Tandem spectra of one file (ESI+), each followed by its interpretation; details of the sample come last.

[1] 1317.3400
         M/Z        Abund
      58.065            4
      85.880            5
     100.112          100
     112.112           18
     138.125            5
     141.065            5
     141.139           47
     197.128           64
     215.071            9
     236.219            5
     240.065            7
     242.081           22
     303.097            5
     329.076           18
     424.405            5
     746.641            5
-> No formula scored well. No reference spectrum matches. Eluted at 2.6 min.

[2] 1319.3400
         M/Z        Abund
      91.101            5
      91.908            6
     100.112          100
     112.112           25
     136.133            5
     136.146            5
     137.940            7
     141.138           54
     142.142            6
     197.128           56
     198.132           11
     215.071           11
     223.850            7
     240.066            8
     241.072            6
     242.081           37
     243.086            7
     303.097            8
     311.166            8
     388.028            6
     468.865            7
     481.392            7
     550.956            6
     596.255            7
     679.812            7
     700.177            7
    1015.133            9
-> No formula scored well. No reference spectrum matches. Eluted at 2.5 min.

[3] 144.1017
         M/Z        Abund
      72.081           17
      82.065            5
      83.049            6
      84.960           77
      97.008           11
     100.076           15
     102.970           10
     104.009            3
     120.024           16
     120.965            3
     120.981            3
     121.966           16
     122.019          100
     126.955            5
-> Tentative composition C7H14NO2+. Some main peaks are unassigned, so the spectrum may be mixed. Eluted at 1.9 min.

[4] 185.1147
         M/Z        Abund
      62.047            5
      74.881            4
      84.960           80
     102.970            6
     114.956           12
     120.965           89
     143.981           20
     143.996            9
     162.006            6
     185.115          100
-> Reads as inorganic or metal-containing ion. Eluted at 2.9 min.

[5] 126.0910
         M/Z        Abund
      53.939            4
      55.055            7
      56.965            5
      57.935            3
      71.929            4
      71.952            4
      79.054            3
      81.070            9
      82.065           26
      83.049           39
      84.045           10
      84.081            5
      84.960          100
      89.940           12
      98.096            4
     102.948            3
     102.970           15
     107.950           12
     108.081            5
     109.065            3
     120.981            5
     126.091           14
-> Composition C7H12NO+; not identified further. Some main peaks are unassigned, so the spectrum may be mixed. Eluted at 2.1 min.

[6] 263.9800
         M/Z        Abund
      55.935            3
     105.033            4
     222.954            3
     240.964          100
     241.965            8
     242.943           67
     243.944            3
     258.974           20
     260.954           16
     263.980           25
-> Reads as inorganic or metal-containing ion. Eluted at 2.9 min.

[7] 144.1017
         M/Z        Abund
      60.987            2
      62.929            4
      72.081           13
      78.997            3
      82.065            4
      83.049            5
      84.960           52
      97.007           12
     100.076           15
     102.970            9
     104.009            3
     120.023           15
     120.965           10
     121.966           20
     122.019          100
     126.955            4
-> Tentative composition C7H14NO2+. Some main peaks are unassigned, so the spectrum may be mixed. Eluted at 2.4 min.

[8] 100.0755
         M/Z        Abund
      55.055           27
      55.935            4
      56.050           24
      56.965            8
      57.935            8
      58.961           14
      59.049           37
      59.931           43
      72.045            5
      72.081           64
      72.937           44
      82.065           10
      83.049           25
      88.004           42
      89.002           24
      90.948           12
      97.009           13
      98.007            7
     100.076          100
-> Composition C5H10NO+; not identified further. Eluted at 2.0 min.

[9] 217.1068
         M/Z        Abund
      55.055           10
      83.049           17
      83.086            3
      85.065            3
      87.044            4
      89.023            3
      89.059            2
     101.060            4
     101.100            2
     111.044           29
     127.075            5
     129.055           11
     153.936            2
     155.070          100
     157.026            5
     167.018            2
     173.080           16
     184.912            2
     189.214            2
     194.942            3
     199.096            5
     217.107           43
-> C10H17O5+; most likely C10H16O5 as [M+H]+. No structure assigned. Eluted at 2.7 min.
Fragment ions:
  217.107 = C10H17O5+ precursor
  199.096 = C10H15O4+ loss of H2O
  173.080 = C8H13O4+ loss of C2H4O
  155.070 = C8H11O3+ loss of C2H6O2
  129.055 = C6H9O3+ loss of C4H8O2
  127.075 = C7H11O2+ loss of C3H6O3
  111.044 = C6H7O2+ loss of C4H10O3
  101.060 = C5H9O2+ loss of C5H8O3
  87.044 = C4H7O2+ loss of C6H10O3
  83.049 = C5H7O+ loss of C5H10O4
  55.055 = C4H7+ loss of C6H10O5
Ranked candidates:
  Lactone G (AA-DEG), O=C1CCCCC(=O)OCCOCCO1 as [M+H]+: 0.30
  bis(2-hydroxyethyl) hexanedioate, O=C(CCCCC(=O)OCCO)OCCO as [M+H-H2O]+: 0.14
  something else: 0.56

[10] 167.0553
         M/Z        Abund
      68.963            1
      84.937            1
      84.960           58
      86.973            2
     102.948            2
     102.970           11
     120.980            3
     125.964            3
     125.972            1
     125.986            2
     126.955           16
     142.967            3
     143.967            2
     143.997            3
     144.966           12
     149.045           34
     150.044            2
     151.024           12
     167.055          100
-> Tentative composition C5H11O6+. This spectrum alone may not be enough to confirm it. Eluted at 2.9 min.

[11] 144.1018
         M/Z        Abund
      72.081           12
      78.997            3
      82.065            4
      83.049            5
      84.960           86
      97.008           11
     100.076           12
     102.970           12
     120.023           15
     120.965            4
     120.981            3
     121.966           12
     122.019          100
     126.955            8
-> Tentative composition C7H14NO2+. Some main peaks are unassigned, so the spectrum may be mixed. Eluted at 1.2 min.

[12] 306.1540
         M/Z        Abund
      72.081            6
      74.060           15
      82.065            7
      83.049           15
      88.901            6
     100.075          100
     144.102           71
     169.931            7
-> Neutral losses: C6H10O5 to 144.102. Candidate ion formulas, none certain: C13H24NO7+ (86% of fragment height). If C13H24NO7+: main product ions: 144.102 C7H14NO2+, 100.075 C5H10NO+, 83.049 C5H7O+, 82.065 C5H8N+, 74.060 C3H8NO+, 72.081 C4H10N+. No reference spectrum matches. Eluted at 2.6 min.

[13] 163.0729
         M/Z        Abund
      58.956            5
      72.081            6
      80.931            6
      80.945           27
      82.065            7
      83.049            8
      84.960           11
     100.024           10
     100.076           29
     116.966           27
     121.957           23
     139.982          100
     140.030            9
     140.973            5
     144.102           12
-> No formula scored well. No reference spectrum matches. Eluted at 2.3 min.

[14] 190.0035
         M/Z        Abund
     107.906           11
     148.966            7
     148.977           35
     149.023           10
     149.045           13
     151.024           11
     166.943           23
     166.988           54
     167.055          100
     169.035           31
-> Reads as inorganic or metal-containing ion. Eluted at 3.0 min.

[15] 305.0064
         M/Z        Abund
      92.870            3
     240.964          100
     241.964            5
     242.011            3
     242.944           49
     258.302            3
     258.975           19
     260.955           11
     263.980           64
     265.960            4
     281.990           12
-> Reads as inorganic or metal-containing ion. Eluted at 2.9 min.

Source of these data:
Source given for the study: Mus musculus
Instrument: Q Exactive
Method: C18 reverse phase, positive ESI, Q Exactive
Study: ABX 3D Mouse Plates 17-21
